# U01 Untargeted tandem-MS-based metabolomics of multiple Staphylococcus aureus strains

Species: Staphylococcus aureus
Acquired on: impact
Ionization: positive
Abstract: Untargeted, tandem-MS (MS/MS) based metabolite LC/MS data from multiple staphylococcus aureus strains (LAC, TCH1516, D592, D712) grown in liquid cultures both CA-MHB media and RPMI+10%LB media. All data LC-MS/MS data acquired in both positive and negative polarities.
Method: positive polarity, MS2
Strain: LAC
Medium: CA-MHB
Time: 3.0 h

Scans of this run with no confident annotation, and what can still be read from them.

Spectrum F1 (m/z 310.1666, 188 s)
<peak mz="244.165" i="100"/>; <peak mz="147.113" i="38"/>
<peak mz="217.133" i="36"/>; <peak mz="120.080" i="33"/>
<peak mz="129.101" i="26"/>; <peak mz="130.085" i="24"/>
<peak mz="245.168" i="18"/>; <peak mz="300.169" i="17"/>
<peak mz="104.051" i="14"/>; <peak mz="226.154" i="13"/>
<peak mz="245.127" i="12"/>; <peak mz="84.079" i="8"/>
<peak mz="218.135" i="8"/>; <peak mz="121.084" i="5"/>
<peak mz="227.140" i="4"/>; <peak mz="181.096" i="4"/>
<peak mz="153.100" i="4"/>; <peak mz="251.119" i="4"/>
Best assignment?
Small ions: 120.080 C8H10N+, 84.079 C5H10N+. Possible markers: 120.080 (phenylalanine immonium).

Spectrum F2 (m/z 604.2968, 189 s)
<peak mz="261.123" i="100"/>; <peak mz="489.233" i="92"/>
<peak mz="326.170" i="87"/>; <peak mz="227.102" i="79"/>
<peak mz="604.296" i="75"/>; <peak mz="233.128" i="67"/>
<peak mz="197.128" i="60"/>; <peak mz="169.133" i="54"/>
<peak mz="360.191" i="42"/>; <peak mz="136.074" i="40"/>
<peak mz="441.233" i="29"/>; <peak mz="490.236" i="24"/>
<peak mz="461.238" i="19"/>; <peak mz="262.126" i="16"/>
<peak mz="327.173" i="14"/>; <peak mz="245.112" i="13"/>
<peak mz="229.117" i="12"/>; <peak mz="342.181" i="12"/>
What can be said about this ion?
[M+H]+ of C29H41N5O9; probably beta-casochemotide-1, CC(C)C(NC(=O)C1CCCN1C(=O)C(N)Cc1ccc(O)cc1)C(=O)NC(CCC(=O)O)C(=O)N1CCCC1C(=O)O or a near isomer. Class: Polypeptides.
Possible structures for C29H41N5O9 [M+H]+ (probability): 74% beta-casochemotide-1, CC(C)C(NC(=O)C1CCCN1C(=O)C(N)Cc1ccc(O)cc1)C(=O)NC(CCC(=O)O)C(=O)N1CCCC1C(=O)O; 26% none of these
Peak formulas, by exact mass: 136.074 C8H10NO+; 169.133 C9H17N2O+; 197.128 C10H17N2O2+; 227.102 C10H15N2O4+; 229.117 C10H17N2O4+; 233.128 C13H17N2O2+; 245.112 C10H17N2O5+; 261.123 C14H17N2O3+; 326.170 C15H24N3O5+; 342.181 C19H24N3O3+; 360.191 C19H26N3O4+; 489.233 C24H33N4O7+; 604.296 precursor

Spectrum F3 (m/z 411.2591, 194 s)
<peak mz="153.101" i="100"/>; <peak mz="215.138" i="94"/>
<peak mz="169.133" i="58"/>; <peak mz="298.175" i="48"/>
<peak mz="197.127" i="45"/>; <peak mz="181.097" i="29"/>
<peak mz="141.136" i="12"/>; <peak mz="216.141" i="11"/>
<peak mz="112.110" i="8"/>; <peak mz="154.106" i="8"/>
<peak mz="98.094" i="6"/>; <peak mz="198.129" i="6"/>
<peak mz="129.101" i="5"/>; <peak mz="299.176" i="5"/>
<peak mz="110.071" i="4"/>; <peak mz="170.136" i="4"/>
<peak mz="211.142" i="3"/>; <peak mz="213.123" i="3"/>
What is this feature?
C20H35N4O5+; most likely C20H34N4O5 as [M+H]+. No structure assigned.
Peak formulas, by exact mass: 110.071 C5H8N3+; 112.110 C7H14N+; 129.101 C6H13N2O+; 153.101 C8H13N2O+; 169.133 C9H17N2O+; 181.097 C9H13N2O2+; 197.127 C10H17N2O2+; 215.138 C10H19N2O3+; 298.175 C14H24N3O4+

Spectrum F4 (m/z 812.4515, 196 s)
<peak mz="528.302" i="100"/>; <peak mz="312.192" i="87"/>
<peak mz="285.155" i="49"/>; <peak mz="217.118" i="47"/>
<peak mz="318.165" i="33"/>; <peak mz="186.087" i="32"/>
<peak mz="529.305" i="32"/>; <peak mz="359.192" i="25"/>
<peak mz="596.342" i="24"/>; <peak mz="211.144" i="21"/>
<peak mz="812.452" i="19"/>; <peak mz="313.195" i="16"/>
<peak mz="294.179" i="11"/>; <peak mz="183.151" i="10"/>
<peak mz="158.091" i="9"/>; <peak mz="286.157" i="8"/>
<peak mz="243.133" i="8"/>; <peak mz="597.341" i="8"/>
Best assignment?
C36H62N9O12+; most likely C36H61N9O12 as [M+H]+. No structure assigned.
Peak formulas, by exact mass: 158.091 C6H12N3O2+; 186.087 C7H12N3O3+; 211.144 C11H19N2O2+; 812.452 precursor

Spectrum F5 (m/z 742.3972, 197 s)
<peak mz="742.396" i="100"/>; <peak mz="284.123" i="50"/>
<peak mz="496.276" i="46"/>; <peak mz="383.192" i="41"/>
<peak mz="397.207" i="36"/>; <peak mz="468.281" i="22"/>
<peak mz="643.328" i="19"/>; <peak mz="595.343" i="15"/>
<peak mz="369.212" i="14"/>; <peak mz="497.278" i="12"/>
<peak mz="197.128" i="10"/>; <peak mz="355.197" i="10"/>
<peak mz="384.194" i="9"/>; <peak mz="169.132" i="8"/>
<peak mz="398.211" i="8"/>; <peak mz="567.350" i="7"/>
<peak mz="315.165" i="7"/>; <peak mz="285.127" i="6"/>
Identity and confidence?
Tentatively CCC(C)C(NC(=O)C(CCC(=O)O)NC(=O)CNC(=O)C1CCCN1C(=O)C(N)C(C)C)C(=O)NC(C(=O)NC(CCC(=O)O)C(=O)O)C(C)C or a related isomer (C33H55N7O12, [M+H]+).
Possible structures for C33H55N7O12 [M+H]+ (probability): 62% CCC(C)C(NC(=O)C(CCC(=O)O)NC(=O)CNC(=O)C1CCCN1C(=O)C(N)C(C)C)C(=O)NC(C(=O)NC(CCC(=O)O)C(=O)O)C(C)C; 3% CC(C)CC(NC(=O)C(CCC(=O)O)NC(=O)CNC(=O)C1CCCN1C(=O)C(N)C(C)C)C(=O)NC(C(=O)NC(CCC(=O)O)C(=O)O)C(C)C (in silico); 35% none of these
Peak formulas, by exact mass: 169.132 C9H17N2O+; 197.128 C10H17N2O2+; 643.328 C28H47N6O11+ (loss of C5H9NO); 742.396 precursor

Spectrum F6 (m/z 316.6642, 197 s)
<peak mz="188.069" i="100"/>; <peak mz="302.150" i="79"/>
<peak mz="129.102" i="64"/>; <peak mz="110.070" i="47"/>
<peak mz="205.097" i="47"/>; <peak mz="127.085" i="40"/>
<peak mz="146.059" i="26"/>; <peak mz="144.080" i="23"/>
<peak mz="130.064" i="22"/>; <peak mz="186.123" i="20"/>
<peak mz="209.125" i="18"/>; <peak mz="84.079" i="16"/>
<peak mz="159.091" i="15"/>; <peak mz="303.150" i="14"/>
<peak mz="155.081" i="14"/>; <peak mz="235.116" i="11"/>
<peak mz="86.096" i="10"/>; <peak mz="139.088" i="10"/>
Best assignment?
Small ions: 86.096 C5H12N+, 84.079 C5H10N+. Possible markers: 84.079 (lysine or pipecolate immonium).

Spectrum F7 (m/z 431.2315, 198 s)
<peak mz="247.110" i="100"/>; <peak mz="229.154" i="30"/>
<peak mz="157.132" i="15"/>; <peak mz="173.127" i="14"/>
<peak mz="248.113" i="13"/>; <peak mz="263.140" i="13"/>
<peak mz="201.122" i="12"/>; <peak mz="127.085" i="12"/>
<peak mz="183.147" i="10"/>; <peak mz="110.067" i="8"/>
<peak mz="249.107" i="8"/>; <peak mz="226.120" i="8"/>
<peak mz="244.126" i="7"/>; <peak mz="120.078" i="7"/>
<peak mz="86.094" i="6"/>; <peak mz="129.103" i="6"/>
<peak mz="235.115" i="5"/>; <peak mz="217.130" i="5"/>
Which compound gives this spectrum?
Tentatively CSCCC(NC(=O)C1CCCN1C(=O)C(CC(C)C)NC(=O)C(C)N)C(=O)O or a related isomer (C19H34N4O5S, [M+H]+).
Possible structures for C19H34N4O5S [M+H]+ (probability): 18% CCC(C)C(NC(=O)C(C)N)C(=O)N1CCCC1C(=O)NC(CCSC)C(=O)O; 8% CSCCC(NC(=O)C1CCCN1C(=O)C(CC(C)C)NC(=O)C(C)N)C(=O)O; 74% none of these
Peak formulas, by exact mass: 127.085 C6H11N2O+; 157.132 C8H17N2O+; 173.127 C8H17N2O2+; 183.147 C10H19N2O+; 201.122 C9H17N2O3+; 229.154 C11H21N2O3+; 247.110 C10H19N2O3S+; 263.140 C11H23N2O3S+

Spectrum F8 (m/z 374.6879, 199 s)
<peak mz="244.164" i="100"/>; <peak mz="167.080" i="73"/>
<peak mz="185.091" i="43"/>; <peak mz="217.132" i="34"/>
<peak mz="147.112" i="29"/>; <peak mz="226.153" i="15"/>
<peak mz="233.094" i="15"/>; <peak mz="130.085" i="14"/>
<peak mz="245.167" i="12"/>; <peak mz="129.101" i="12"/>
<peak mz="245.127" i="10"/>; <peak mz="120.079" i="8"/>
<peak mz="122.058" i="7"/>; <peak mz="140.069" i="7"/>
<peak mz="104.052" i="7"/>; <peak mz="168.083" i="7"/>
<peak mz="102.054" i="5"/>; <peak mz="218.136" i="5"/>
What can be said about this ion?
Small ions: 147.112 C6H15N2O2+, 102.054 C4H8NO2+.

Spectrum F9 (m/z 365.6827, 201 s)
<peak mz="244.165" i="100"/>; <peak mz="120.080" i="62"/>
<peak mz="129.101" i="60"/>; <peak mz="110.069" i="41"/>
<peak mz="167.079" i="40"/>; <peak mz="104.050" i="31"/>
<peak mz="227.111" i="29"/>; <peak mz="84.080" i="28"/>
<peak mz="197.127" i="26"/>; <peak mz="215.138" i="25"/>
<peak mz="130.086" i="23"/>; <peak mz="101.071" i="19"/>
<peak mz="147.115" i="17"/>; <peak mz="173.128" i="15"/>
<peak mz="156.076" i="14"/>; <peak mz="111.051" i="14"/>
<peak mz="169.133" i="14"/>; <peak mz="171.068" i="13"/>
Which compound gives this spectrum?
Small ions: 101.071 C4H9N2O+, 84.080 C5H10N+. Possible markers: 84.080 (lysine or pipecolate immonium).

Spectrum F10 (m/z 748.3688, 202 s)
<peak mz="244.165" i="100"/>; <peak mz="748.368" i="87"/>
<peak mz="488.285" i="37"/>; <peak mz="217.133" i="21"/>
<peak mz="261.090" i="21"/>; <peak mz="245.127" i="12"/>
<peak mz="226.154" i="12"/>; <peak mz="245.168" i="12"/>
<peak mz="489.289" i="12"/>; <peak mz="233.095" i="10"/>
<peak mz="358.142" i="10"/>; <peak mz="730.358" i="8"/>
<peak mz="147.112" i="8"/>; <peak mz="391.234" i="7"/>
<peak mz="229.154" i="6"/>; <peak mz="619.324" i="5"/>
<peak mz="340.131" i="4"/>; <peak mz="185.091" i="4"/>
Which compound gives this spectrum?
[M+H]+ of C35H53N7O9S; probably CSCCC(NC(=O)C(N)CCC(=O)O)C(=O)N1CCCC1C(=O)NC(Cc1ccccc1)C(=O)N1CCCC1C(=O)NC(CCCCN)C(=O)O or a near isomer.
Possible structures for C35H53N7O9S [M+H]+ (probability): 76% CSCCC(NC(=O)C(N)CCC(=O)O)C(=O)N1CCCC1C(=O)NC(Cc1ccccc1)C(=O)N1CCCC1C(=O)NC(CCCCN)C(=O)O; 24% none of these
Peak formulas, by exact mass: 147.112 C6H15N2O2+; 185.091 C8H13N2O3+; 217.133 C13H17N2O+; 226.154 C11H20N3O2+; 229.154 C11H21N2O3+; 244.165 C11H22N3O3+; 245.127 C14H17N2O2+; 619.324 C30H47N6O6S+; 730.358 C35H52N7O8S+ (loss of H2O); 748.368 precursor

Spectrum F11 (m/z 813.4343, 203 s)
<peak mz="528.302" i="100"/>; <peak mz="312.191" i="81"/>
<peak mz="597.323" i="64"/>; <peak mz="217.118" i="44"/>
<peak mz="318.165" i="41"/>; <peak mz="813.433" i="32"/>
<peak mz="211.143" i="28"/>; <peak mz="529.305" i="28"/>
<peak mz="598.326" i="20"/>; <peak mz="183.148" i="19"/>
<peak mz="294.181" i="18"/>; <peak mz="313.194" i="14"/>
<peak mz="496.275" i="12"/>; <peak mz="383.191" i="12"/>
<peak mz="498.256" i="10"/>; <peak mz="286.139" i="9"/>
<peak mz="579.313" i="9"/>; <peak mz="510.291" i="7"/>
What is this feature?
C36H61N8O13+; most likely C36H60N8O13 as [M+H]+. No structure assigned.
Peak formulas, by exact mass: 183.148 C10H19N2O+; 211.143 C11H19N2O2+; 294.181 C15H24N3O3+; 813.433 precursor

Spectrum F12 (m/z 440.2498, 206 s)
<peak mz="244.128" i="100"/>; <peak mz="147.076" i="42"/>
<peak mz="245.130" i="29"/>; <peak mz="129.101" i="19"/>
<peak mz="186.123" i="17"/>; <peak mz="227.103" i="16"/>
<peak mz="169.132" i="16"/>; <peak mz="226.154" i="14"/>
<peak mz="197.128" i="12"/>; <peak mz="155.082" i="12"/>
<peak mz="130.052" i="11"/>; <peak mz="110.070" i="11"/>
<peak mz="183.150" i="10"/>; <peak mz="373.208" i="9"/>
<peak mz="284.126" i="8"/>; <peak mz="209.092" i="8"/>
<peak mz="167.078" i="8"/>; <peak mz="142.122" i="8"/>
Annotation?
C20H34N5O6+; most likely C20H33N5O6 as [M+H]+. No structure assigned. This scan alone may not settle the call.
Possible structures for C20H33N5O6 [M+H]+ (probability): 13% CC(C)C(NC(=O)C1CCCN1)C(=O)N1CCCC1C(=O)NC(CCC(N)=O)C(=O)O (in silico); 87% none of these
Peak formulas, by exact mass: 110.070 C5H8N3+; 142.122 C8H16NO+; 147.076 C5H11N2O3+; 169.132 C9H17N2O+; 186.123 C8H16N3O2+; 197.128 C10H17N2O2+; 209.092 C10H13N2O3+; 226.154 C11H20N3O2+; 227.103 C10H15N2O4+; 244.128 C10H18N3O4+; 284.126 C17H18NO3+; 373.208 C16H29N4O6+ (loss of C4H5N)

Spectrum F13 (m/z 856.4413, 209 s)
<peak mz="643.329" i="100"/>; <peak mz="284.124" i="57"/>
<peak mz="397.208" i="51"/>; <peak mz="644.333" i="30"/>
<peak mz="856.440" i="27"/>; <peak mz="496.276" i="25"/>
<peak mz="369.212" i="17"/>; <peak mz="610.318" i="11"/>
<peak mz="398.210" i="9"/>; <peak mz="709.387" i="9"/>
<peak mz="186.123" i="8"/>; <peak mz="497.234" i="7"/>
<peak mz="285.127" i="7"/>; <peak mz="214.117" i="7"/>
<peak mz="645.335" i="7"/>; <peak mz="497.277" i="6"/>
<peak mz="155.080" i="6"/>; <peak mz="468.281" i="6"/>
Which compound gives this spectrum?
C37H62N9O14+; most likely C37H61N9O14 as [M+H]+. No structure assigned.
Possible structures for C37H61N9O14 [M+H]+ (probability): 7% CCC(C)C(NC(=O)C(CCC(=O)O)NC(=O)CNC(=O)C1CCCN1C(=O)C(NC(=O)C(N)CC(N)=O)C(C)C)C(=O)NC(C(=O)NC(CCC(=O)O)C(=O)O)C(C)C (in silico); 4% CC(C)CC(NC(=O)C(CCC(=O)O)NC(=O)CNC(=O)C1CCCN1C(=O)C(NC(=O)C(N)CC(N)=O)C(C)C)C(=O)NC(C(=O)NC(CCC(=O)O)C(=O)O)C(C)C (in silico); 89% none of these
Peak formulas, by exact mass: 155.080 C7H11N2O2+; 186.123 C8H16N3O2+; 214.117 C9H16N3O3+; 856.440 precursor

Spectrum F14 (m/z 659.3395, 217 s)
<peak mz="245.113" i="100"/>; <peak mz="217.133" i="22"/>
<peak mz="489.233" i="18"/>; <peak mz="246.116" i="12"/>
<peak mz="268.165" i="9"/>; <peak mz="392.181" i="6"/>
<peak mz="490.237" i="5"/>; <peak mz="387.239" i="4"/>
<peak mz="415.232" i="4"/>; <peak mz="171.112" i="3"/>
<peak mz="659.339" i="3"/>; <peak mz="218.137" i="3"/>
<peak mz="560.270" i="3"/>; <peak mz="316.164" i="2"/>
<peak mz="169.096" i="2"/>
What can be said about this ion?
[M+H]+ of C32H46N6O9; probably CC(NC(=O)C(N)C(C)C)C(=O)N1CCCC1C(=O)NC(Cc1ccccc1)C(=O)N1CCCC1C(=O)NC(CCC(=O)O)C(=O)O or a near isomer.
Possible structures for C32H46N6O9 [M+H]+ (probability): 80% CC(NC(=O)C(N)C(C)C)C(=O)N1CCCC1C(=O)NC(Cc1ccccc1)C(=O)N1CCCC1C(=O)NC(CCC(=O)O)C(=O)O; 20% none of these
Peak formulas, by exact mass: 217.133 C13H17N2O+; 268.165 C13H22N3O3+; 659.339 precursor

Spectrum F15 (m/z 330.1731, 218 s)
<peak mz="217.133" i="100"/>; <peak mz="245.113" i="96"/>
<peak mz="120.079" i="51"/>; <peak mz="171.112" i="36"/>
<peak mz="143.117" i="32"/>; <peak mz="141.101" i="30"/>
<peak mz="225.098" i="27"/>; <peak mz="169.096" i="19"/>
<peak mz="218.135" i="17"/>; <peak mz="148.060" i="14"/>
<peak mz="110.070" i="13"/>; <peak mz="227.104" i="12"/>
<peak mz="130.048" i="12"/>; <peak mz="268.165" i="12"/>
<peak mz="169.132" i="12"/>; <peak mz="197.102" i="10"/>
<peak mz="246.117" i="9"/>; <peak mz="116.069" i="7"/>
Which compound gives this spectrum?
Small ions: 116.069 C5H10NO2+.
